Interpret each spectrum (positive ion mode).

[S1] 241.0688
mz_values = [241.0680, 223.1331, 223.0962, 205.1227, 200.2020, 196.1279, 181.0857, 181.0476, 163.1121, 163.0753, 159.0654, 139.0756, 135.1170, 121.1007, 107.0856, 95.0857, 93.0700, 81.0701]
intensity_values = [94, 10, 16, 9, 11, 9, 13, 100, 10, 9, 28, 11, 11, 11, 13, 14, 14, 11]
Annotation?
Small ions: 159.0654 C7H11O4+, 139.0756 C8H11O2+, 107.0856 C8H11+, 81.0701 C6H9+. RT 0.8 min.

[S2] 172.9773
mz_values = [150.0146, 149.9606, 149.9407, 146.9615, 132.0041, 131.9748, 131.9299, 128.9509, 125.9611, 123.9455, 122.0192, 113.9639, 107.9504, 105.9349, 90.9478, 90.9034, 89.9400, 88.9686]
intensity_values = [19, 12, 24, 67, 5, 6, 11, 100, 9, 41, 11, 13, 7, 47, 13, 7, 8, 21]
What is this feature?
Reads as inorganic or metal-containing ion. (p = 0.80). RT 0.8 min.

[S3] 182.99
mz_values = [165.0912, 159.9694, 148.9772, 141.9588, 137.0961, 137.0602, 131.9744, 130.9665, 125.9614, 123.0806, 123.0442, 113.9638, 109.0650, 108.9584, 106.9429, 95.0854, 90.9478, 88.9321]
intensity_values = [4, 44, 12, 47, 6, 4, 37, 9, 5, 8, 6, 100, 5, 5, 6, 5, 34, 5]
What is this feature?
Reads as inorganic or metal-containing ion. (p = 0.80). RT 0.8 min.

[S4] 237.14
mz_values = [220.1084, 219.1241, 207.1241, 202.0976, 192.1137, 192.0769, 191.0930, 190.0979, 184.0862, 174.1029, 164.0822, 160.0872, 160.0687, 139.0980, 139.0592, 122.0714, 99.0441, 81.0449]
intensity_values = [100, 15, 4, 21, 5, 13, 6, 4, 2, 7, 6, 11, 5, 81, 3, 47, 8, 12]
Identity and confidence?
Small ions: 81.0449 C4H5N2+. RT 0.8 min.

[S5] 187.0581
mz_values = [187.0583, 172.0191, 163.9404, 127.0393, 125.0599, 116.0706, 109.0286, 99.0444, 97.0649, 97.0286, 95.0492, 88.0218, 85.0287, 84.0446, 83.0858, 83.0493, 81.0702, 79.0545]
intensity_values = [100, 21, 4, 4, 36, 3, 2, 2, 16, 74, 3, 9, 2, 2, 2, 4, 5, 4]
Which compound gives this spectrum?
Unassigned. RT 0.8 min.

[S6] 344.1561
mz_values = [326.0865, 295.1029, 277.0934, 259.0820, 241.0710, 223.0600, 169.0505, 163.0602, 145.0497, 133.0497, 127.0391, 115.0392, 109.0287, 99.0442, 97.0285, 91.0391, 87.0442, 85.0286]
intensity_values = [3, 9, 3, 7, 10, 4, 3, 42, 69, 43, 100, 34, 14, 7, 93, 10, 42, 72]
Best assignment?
Small ions: 163.0602 C6H11O5+, 133.0497 C5H9O4+, 127.0391 C6H7O3+, 115.0392 C5H7O3+, 109.0287 C6H5O2+, 99.0442 C5H7O2+, 97.0285 C5H5O2+, 91.0391 C3H7O3+, 87.0442 C4H7O2+, 85.0286 C4H5O2+. Commonly read as 163.0602 (hexose oxonium), though other structures fit. RT 0.9 min.

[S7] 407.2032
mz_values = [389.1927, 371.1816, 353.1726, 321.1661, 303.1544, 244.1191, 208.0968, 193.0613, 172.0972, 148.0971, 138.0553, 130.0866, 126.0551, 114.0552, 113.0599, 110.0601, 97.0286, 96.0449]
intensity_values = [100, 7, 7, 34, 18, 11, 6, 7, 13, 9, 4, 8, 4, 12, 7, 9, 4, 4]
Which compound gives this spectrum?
Small ions: 172.0972 C8H14NO3+, 148.0971 C6H14NO3+, 130.0866 C6H12NO2+, 114.0552 C5H8NO2+, 113.0599 C6H9O2+, 110.0601 C6H8NO+. RT 0.9 min.

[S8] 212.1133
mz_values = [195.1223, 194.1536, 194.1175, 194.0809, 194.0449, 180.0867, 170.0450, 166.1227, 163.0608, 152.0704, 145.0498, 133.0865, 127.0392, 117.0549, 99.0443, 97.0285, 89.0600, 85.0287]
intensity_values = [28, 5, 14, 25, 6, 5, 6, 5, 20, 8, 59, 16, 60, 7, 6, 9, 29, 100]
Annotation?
Small ions: 152.0704 C8H10NO2+, 133.0865 C6H13O3+, 89.0600 C4H9O2+. Commonly read as 133.0865 (polyethylene glycol unit), 89.0600 (polyethylene glycol unit), though other structures fit. RT 0.9 min.

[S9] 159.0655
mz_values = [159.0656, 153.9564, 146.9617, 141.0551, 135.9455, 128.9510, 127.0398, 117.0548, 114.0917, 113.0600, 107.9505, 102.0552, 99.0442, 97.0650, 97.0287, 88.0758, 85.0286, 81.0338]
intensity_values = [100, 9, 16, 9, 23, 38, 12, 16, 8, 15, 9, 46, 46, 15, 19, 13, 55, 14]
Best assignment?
Small ions: 141.0551 C7H9O3+, 117.0548 C5H9O3+, 113.0600 C6H9O2+, 102.0552 C4H8NO2+, 99.0442 C5H7O2+, 97.0650 C6H9O+, 97.0287 C5H5O2+, 85.0286 C4H5O2+, 81.0338 C5H5O+. RT 0.9 min.

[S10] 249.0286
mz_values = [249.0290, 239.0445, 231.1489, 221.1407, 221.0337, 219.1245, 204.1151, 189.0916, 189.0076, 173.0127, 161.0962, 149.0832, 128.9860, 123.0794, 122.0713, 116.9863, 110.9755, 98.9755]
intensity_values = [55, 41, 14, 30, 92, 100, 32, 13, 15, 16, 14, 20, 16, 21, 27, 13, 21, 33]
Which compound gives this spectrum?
Unknown. RT 0.9 min.

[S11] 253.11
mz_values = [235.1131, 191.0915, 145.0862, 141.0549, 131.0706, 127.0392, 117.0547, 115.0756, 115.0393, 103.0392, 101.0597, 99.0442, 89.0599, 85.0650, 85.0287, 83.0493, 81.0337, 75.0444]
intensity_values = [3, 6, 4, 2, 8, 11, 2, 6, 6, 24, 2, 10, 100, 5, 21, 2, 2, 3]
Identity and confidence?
Small ions: 131.0706 C6H11O3+, 115.0756 C6H11O2+, 103.0392 C4H7O3+, 89.0599 C4H9O2+, 85.0650 C5H9O+. Commonly read as 89.0599 (polyethylene glycol unit), though other structures fit. RT 0.9 min.

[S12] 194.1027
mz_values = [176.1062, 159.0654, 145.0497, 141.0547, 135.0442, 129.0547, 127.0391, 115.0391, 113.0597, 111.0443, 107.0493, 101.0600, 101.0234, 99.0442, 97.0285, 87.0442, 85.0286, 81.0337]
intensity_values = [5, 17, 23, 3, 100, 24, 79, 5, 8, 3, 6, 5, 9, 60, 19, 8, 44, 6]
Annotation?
Small ions: 101.0600 C5H9O2+, 87.0442 C4H7O2+. RT 0.9 min.

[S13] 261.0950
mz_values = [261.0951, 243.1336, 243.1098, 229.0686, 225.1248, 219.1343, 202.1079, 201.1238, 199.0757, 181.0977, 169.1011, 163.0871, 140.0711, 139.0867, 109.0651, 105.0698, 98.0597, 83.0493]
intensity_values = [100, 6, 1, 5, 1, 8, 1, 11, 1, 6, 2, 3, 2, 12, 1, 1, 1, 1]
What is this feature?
Small ions: 169.1011 C13H13+, 140.0711 C7H10NO2+, 139.0867 C7H11N2O+, 109.0651 C7H9O+, 105.0698 C8H9+, 98.0597 C5H8NO+, 83.0493 C5H7O+. RT 0.9 min.

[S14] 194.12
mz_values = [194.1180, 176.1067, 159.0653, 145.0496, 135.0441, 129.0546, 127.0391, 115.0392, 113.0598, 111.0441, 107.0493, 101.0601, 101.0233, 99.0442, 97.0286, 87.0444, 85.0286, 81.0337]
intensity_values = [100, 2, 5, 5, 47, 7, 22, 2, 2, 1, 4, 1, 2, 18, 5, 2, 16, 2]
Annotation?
No confident match or formula. RT 0.9 min.

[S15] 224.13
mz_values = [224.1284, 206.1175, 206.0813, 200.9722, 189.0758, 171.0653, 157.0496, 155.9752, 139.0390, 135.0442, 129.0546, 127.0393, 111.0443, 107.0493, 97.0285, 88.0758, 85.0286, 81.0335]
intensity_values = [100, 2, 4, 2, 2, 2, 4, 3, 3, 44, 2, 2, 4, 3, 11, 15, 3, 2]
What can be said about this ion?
Small ions: 139.0390 C7H7O3+, 129.0546 C6H9O3+, 111.0443 C6H7O2+, 107.0493 C7H7O+, 97.0285 C5H5O2+, 88.0758 C4H10NO+, 85.0286 C4H5O2+. RT 0.9 min.

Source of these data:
Source given for the study: environmental samples
Mass spectrometer: Q Exactive
Extract: solid-phase extraction (PPL)
Material: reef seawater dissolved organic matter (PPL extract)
Setting: coral reef, Moorea
Project: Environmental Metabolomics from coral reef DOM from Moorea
